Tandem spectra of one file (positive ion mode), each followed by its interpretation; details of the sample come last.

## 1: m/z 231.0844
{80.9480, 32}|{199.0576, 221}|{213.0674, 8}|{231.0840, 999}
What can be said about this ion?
Tentative composition C8H16NaO6+. RT 41 s.
Assigned peaks: 199.0576 = C7H12NaO5+ (CH4O lost); 231.0840 = C8H16NaO6+ (precursor)

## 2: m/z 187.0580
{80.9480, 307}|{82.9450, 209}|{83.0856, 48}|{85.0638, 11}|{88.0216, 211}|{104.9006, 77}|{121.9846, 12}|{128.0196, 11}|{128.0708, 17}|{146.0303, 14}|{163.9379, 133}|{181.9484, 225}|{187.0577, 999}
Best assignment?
Tentative composition C6H12NaO5+. This scan alone may not settle the call. RT 42 s.

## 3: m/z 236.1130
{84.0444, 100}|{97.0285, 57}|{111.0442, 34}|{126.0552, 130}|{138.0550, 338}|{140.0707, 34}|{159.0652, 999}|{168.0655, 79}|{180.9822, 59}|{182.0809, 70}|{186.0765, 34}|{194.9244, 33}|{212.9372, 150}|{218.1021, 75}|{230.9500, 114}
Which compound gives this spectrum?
Ion C9H18NO6+, likely [M+H]+ of C9H17NO6; structure open. RT 49 s.
Assigned peaks: 84.0444 = C4H6NO+; 97.0285 = C5H5O2+; 126.0552 = C6H8NO2+; 138.0550 = C7H8NO2+ (C2H10O4 lost); 159.0652 = C7H11O4+ (C2H7NO2 lost); 168.0655 = C8H10NO3+ (CH8O3 lost); 182.0809 = C9H12NO3+ (3 H2O lost); 218.1021 = C9H16NO5+ (H2O lost)

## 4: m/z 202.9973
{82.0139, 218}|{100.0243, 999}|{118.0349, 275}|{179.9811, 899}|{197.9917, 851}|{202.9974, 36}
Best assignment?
Probably not a sample metabolite as such: magnesium adduct ion, MgC4H7N2O4S+. RT 49 s.

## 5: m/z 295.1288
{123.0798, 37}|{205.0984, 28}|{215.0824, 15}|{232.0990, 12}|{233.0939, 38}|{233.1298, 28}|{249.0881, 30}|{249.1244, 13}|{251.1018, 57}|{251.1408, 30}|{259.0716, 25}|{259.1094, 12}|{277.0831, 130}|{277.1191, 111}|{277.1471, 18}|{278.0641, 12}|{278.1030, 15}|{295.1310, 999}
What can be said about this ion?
Mass differences fit NH3 to 278.1030, H2O to 277.1191. Formula: undetermined. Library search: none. RT 56 s.

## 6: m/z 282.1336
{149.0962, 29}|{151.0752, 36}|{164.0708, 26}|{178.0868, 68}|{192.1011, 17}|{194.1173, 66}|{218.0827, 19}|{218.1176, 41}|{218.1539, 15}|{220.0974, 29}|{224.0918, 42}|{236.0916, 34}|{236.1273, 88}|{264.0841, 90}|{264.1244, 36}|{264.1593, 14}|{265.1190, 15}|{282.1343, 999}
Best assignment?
Ion C14H20NO5+, likely [M+H]+ of C14H19NO5; structure open. RT 56 s.
Assigned peaks: 149.0962 = C10H13O+; 151.0752 = C9H11O2+; 164.0708 = C9H10NO2+; 178.0868 = C10H12NO2+; 192.1011 = C11H14NO2+ (C3H6O3 lost); 194.1173 = C11H16NO2+ (C3H4O3 lost); 218.1176 = C13H16NO2+ (CH2O2 + H2O lost); 220.0974 = C12H14NO3+ (C2H6O2 lost); 224.0918 = C11H14NO4+ (C3H6O lost); 236.0916 = C12H14NO4+ (C2H6O lost); 236.1273 = C13H18NO3+ (CH2O2 lost); 282.1343 = C14H20NO5+ (precursor)

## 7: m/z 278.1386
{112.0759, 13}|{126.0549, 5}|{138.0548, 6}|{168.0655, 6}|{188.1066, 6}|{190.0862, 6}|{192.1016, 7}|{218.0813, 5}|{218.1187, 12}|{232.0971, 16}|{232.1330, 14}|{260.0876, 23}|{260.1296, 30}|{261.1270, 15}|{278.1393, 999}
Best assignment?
Composition C15H20NO4+; not identified further. RT 59 s.
Assigned peaks: 112.0759 = C6H10NO+; 126.0549 = C6H8NO2+; 138.0548 = C7H8NO2+; 168.0655 = C8H10NO3+; 188.1066 = C12H14NO+ (C3H6O3 lost); 190.0862 = C11H12NO2+ (C4H8O2 lost); 192.1016 = C11H14NO2+ (C4H6O2 lost); 218.0813 = C12H12NO3+ (C3H8O lost); 232.0971 = C13H14NO3+ (C2H6O lost); 232.1330 = C14H18NO2+ (CH2O2 lost); 278.1393 = C15H20NO4+ (precursor)

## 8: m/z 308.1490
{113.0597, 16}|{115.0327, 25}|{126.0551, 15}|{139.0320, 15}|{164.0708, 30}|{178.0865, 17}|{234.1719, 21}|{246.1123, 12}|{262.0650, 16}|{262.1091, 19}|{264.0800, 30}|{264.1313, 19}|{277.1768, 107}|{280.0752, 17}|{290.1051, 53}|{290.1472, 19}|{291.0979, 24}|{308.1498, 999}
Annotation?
Tentative composition C16H22NO5+. This scan alone may not settle the call. RT 59 s.

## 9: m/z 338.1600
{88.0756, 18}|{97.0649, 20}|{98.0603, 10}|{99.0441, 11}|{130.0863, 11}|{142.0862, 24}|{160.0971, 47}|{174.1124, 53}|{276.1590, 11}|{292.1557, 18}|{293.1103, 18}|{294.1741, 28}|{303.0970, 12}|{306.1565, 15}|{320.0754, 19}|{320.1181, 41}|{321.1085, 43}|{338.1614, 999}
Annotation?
Composition C17H24NO6+; not identified further. This scan alone may not settle the call. RT 60 s.
Assigned peaks: 97.0649 = C6H9O+; 99.0441 = C5H7O2+; 160.0971 = C7H14NO3+; 174.1124 = C8H16NO3+; 276.1590 = C16H22NO3+ (CH2O3 lost); 292.1557 = C16H22NO4+ (CH2O2 lost); 338.1614 = C17H24NO6+ (precursor)

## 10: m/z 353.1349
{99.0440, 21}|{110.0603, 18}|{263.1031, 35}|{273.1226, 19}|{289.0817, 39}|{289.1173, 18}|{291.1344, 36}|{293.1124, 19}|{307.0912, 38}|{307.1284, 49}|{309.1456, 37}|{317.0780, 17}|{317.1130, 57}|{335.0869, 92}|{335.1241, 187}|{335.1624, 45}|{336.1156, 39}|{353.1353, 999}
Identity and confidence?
Tentative composition C16H21N2O7+. RT 61 s.
Assigned peaks: 99.0440 = C5H7O2+; 110.0603 = C6H8NO+; 263.1031 = C13H15N2O4+ (C3H6O3 lost); 273.1226 = C15H17N2O3+ (CH4O4 lost); 289.0817 = C14H13N2O5+ (C2H8O2 lost); 289.1173 = C15H17N2O4+ (CH2O2 + H2O lost); 291.1344 = C15H19N2O4+ (CH2O3 lost); 293.1124 = C14H17N2O5+ (C2H4O2 lost); 307.0912 = C14H15N2O6+ (C2H6O lost); 307.1284 = C15H19N2O5+ (CH2O2 lost); 309.1456 = C15H21N2O5+ (CO2 lost); 317.1130 = C16H17N2O5+ (2 H2O lost); 335.1241 = C16H19N2O6+ (H2O lost); 353.1353 = C16H21N2O7+ (precursor)

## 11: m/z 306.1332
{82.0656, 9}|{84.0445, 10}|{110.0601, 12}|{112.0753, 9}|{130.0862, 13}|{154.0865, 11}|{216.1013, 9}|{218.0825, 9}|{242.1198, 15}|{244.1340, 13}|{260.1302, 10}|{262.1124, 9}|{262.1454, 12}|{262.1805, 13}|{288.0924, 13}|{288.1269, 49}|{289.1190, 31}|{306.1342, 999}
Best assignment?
Tentative composition C16H20NO5+. This scan alone may not settle the call. RT 61 s.

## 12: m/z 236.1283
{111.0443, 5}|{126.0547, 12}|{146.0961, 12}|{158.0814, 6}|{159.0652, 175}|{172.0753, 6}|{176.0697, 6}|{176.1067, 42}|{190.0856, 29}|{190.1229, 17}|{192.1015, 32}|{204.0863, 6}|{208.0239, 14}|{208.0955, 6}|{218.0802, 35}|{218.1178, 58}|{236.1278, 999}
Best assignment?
Tentative composition C13H18NO3+. RT 62 s.

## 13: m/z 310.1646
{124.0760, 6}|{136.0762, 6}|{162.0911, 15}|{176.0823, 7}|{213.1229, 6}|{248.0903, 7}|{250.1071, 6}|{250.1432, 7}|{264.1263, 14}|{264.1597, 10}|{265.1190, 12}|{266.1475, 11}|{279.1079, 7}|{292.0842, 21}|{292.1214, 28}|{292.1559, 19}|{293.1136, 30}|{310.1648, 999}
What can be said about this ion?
Composition C16H24NO5+; not identified further. Another ion of the same compound would help confirm this. RT 65 s.

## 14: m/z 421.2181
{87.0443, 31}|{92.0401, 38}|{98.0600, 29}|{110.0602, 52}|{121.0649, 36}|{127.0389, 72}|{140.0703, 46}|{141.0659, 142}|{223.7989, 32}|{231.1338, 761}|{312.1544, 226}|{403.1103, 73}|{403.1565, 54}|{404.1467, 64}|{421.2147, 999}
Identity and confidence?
By mass alone: 141.0659 C6H9N2O2+, 127.0389 C6H7O3+, 110.0602 C6H8NO+. Formula: undetermined. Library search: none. RT 65 s.

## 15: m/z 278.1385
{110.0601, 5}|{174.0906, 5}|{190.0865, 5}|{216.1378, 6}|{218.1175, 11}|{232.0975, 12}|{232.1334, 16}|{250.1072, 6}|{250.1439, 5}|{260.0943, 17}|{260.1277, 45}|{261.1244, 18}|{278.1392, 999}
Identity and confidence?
Ion C15H20NO4+, likely [M+H]+ of C15H19NO4; structure open. RT 66 s.
Assigned peaks: 110.0601 = C6H8NO+; 174.0906 = C11H12NO+; 190.0865 = C11H12NO2+ (C4H8O2 lost); 216.1378 = C14H18NO+ (CH2O3 lost); 218.1175 = C13H16NO2+ (C2H4O2 lost); 232.0975 = C13H14NO3+ (C2H6O lost); 232.1334 = C14H18NO2+ (CH2O2 lost); 250.1072 = C13H16NO4+ (C2H4 lost); 250.1439 = C14H20NO3+ (CO lost); 260.1277 = C15H18NO3+ (H2O lost); 278.1392 = C15H20NO4+ (precursor)

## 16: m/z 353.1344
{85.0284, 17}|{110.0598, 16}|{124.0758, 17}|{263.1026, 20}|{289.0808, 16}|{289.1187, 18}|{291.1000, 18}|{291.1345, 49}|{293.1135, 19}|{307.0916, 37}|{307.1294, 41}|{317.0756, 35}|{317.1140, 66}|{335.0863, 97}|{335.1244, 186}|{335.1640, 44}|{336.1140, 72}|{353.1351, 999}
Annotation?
Tentative composition C16H21N2O7+. RT 67 s.
Assigned peaks: 85.0284 = C4H5O2+; 110.0598 = C6H8NO+; 124.0758 = C7H10NO+; 263.1026 = C13H15N2O4+ (C3H6O3 lost); 289.0808 = C14H13N2O5+ (C2H8O2 lost); 289.1187 = C15H17N2O4+ (CH2O2 + H2O lost); 291.1345 = C15H19N2O4+ (CH2O3 lost); 293.1135 = C14H17N2O5+ (C2H4O2 lost); 307.0916 = C14H15N2O6+ (C2H6O lost); 307.1294 = C15H19N2O5+ (CH2O2 lost); 317.1140 = C16H17N2O5+ (2 H2O lost); 335.1244 = C16H19N2O6+ (H2O lost); 353.1351 = C16H21N2O7+ (precursor)

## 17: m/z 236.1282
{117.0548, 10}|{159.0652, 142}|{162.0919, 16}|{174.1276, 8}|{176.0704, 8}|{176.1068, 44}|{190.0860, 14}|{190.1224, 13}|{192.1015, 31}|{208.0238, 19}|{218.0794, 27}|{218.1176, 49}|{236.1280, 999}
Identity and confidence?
Tentative composition C13H18NO3+. RT 68 s.

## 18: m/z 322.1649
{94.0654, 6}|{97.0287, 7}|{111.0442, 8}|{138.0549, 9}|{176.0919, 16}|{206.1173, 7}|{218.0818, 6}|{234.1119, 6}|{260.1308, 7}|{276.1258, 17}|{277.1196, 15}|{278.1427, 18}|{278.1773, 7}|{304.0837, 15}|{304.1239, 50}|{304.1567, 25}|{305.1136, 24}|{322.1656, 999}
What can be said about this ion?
Tentative composition C17H24NO5+. This scan alone may not settle the call. RT 68 s.

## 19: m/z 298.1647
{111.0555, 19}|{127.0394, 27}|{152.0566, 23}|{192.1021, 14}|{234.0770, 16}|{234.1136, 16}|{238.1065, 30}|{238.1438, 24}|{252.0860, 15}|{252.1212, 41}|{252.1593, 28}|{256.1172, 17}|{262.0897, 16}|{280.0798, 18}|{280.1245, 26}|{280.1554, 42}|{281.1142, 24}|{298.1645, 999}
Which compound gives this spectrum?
Ion C15H24NO5+, likely [M+H]+ of C15H23NO5; structure open. RT 73 s.
Assigned peaks: 127.0394 = C6H7O3+; 192.1021 = C11H14NO2+; 238.1065 = C12H16NO4+ (C3H8O lost); 238.1438 = C13H20NO3+ (C2H4O2 lost); 252.1593 = C14H22NO3+ (CH2O2 lost); 256.1172 = C12H18NO5+ (C3H6 lost); 280.1554 = C15H22NO4+ (H2O lost); 298.1645 = C15H24NO5+ (precursor)

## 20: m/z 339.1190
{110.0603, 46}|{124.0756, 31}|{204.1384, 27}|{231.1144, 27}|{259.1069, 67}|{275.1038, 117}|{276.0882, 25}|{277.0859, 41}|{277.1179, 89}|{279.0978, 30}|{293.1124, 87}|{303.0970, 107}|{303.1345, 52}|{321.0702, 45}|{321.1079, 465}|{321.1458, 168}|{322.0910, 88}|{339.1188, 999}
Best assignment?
Ion C15H19N2O7+, likely [M+H]+ of C15H18N2O7; structure open. RT 74 s.
Assigned peaks: 110.0603 = C6H8NO+; 124.0756 = C7H10NO+; 204.1384 = C13H18NO+; 259.1069 = C14H15N2O3+ (CH4O4 lost); 275.1038 = C14H15N2O4+ (CH2O2 + H2O lost); 277.1179 = C14H17N2O4+ (CH2O3 lost); 279.0978 = C13H15N2O5+ (C2H4O2 lost); 293.1124 = C14H17N2O5+ (CH2O2 lost); 303.0970 = C15H15N2O5+ (2 H2O lost); 321.1079 = C15H17N2O6+ (H2O lost); 322.0910 = C15H16NO7+ (NH3 lost); 339.1188 = C15H19N2O7+ (precursor)

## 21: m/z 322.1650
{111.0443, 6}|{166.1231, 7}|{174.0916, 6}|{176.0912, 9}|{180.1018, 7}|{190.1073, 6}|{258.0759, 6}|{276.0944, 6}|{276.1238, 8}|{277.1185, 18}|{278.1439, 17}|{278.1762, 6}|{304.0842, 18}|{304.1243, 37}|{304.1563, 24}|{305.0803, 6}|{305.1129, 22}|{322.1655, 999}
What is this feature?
Tentative composition C17H24NO5+. This scan alone may not settle the call. RT 75 s.

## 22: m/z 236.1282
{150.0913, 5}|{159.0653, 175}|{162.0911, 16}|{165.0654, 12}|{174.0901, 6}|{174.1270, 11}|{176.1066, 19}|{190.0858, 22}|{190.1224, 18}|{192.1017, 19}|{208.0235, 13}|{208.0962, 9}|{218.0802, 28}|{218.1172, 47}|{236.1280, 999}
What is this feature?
Tentative composition C13H18NO3+. RT 76 s.

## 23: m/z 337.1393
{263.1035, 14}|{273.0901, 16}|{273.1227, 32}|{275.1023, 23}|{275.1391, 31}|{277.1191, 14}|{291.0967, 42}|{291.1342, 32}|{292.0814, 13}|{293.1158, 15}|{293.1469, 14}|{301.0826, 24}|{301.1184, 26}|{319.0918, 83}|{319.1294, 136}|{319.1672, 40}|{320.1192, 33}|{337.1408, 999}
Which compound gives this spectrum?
Tentative composition C16H21N2O6+. RT 76 s.
Assigned peaks: 263.1035 = C13H15N2O4+ (C3H6O2 lost); 273.1227 = C15H17N2O3+ (CH2O2 + H2O lost); 275.1023 = C14H15N2O4+ (C2H6O2 lost); 275.1391 = C15H19N2O3+ (CH2O3 lost); 277.1191 = C14H17N2O4+ (C2H4O2 lost); 291.0967 = C14H15N2O5+ (C2H6O lost); 291.1342 = C15H19N2O4+ (CH2O2 lost); 292.0814 = C14H14NO6+ (C2H7N lost); 301.1184 = C16H17N2O4+ (2 H2O lost); 319.1294 = C16H19N2O5+ (H2O lost); 337.1408 = C16H21N2O6+ (precursor)

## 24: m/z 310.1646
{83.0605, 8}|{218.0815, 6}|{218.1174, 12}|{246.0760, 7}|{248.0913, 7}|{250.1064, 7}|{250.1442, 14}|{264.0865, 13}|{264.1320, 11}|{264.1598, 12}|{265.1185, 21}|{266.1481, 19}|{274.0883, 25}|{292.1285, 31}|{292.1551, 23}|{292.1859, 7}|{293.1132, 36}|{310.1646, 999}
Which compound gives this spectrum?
Composition C16H24NO5+; not identified further. Another ion of the same compound would help confirm this. RT 77 s.

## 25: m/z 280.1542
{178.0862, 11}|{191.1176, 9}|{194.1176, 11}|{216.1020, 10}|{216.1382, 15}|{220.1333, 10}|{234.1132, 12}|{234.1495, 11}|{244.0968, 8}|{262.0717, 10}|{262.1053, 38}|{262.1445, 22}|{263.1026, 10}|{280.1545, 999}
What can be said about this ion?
Composition C15H22NO4+; not identified further. RT 78 s.
Assigned peaks: 178.0862 = C10H12NO2+; 194.1176 = C11H16NO2+ (C4H6O2 lost); 216.1020 = C13H14NO2+ (C2H8O2 lost); 216.1382 = C14H18NO+ (CH2O2 + H2O lost); 220.1333 = C13H18NO2+ (C2H4O2 lost); 234.1132 = C13H16NO3+ (C2H6O lost); 234.1495 = C14H20NO2+ (CH2O2 lost); 262.1445 = C15H20NO3+ (H2O lost); 280.1545 = C15H22NO4+ (precursor)

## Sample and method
Source given for the study: environmental samples
Mass spectrometer: Q Exactive
Sample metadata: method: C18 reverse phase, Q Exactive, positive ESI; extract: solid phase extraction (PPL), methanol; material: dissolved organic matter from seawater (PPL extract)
Study: Lab ETNP 2017 and 2018
